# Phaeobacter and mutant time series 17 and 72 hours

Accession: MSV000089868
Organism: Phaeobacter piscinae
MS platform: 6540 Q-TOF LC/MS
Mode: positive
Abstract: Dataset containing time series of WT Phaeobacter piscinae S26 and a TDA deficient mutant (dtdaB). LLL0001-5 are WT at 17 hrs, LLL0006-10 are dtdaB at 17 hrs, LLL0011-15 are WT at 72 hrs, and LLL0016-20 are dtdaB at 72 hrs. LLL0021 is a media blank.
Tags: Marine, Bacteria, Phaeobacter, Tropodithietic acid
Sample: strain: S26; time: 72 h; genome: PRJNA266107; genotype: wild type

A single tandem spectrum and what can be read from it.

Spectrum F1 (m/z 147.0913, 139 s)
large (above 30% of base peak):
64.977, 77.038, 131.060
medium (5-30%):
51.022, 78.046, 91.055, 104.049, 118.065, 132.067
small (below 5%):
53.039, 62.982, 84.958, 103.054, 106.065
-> Likely Dimethylbenzimidazole, Cc1cc2nc[nH]c2cc1C (C9H10N2, [M+H]+). Likely class: Benzimidazoles.
Fragment ions: m/z 132.067 C8H8N2+• | m/z 131.060 C8H7N2+ (CH4 lost) | m/z 118.065 C8H8N+ (CH3N lost) | m/z 104.049 C7H6N+ (C2H5N lost) | m/z 91.055 C7H7+ (C2H4N2 lost) | m/z 77.038 C6H5+ phenyl | m/z 51.022 C4H3+ (C5H8N2 lost)
Possible structures for C9H10N2 [M+H]+ (probability): Dimethylbenzimidazole, Cc1cc2nc[nH]c2cc1C, p=80% | 4,7-dimethyl-3H-cyclopenta[d]pyrimidine, Cc1ccc2c(C)[nH]cnc1-2, p=11% | none of these, p=9%
